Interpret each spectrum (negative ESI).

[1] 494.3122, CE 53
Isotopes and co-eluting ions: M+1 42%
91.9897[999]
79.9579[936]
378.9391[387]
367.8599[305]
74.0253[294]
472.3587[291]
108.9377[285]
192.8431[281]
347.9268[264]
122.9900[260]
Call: Ion formula probably C27H44NO7-. Some main peaks are unassigned, so the spectrum may be mixed. RT = 4.3 min

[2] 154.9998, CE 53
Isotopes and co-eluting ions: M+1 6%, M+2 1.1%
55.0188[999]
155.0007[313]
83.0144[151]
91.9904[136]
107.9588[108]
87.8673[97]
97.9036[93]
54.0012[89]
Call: Low-mass fragments fit 83.0144 C4H3O2-. RT = 4.8 min

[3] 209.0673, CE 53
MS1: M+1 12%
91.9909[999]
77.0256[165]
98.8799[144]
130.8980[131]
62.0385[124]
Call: Formula candidates: C7H13O7- (40% of fragment height). Losses from the precursor: C5H8O4 to 77.0256. RT = 6.7 min

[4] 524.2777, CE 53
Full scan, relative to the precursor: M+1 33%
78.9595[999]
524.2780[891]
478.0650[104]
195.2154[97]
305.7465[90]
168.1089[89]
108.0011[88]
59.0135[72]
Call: Formula candidates: C27H43NO7P- (56% of fragment height). If right, neutral C27H44NO7P, [M-H]-. Assuming C27H43NO7P-: assigned ions: 78.9595 O3P-, 59.0135 C2H3O2-. RT = 7.6 min

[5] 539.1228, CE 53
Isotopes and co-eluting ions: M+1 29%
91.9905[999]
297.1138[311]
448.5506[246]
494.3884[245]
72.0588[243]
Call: Formula candidates: C24H27O12S- (51% of fragment height). RT = 6.5 min

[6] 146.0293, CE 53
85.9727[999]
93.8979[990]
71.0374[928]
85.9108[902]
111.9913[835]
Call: Likely inorganic or metal-containing ion. The spectrum may be mixed. RT = 10.5 min

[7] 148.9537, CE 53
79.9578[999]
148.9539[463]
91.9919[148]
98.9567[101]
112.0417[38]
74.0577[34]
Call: Likely inorganic or metal-containing ion. RT = 1.3 min

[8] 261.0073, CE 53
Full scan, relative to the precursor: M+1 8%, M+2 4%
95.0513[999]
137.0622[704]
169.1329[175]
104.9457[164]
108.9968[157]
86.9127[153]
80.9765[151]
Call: The ion is C9H9O7S-. This scan alone may not settle the call. RT = 7.5 min

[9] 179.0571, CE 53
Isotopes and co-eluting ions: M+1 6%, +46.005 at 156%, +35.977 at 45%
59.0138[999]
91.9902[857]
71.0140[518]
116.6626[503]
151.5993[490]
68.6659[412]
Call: Ion formula probably C7H7N4O2-. This scan alone may not settle the call. RT = 10.3 min.
Peak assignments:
- 59.0138 C2H3O2-
- 71.0140 C3H3O2-

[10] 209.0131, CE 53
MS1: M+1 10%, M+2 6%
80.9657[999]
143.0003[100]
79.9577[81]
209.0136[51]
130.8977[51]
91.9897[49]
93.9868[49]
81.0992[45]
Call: Likely inorganic or metal-containing ion. RT = 2.2 min

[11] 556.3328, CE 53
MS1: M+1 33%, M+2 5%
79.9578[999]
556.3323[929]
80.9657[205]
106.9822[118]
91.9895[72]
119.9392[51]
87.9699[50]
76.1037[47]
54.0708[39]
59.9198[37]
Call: Formula candidates: C29H50NO7S- (47% of fragment height). RT = 4.5 min

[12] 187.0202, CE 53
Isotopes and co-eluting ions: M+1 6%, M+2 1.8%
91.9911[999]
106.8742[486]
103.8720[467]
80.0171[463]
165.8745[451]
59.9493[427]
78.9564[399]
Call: Likely inorganic or metal-containing ion. RT = 3.5 min

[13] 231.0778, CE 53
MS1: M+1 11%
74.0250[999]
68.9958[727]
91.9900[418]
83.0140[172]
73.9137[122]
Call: Low-mass fragments fit 83.0140 C4H3O2-. RT = 1.9 min

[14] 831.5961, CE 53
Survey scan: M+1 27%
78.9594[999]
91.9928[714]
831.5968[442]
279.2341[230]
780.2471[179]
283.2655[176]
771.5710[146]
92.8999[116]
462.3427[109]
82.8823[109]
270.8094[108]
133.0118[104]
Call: Ion formula probably C45H85NO10P-. What was isolated is the M+1 isotope of that ion. RT = 8.3 min

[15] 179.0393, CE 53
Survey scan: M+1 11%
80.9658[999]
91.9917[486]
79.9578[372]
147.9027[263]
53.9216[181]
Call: Likely inorganic or metal-containing ion. RT = 1.1 min

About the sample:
Organism or sample type: Mus musculus
Instrument: Thermo Q Exactive Orbitrap
Run details: material: duodenum intestinal content; treatment: vehicle (saline); time: 4 h after injection; chromatography: HILIC; Merck SeQuant ZIC-HILIC (150 x 2.1 mm, 5 µm); sample source: Intestinal content; treatment group: Vehicle
Dataset: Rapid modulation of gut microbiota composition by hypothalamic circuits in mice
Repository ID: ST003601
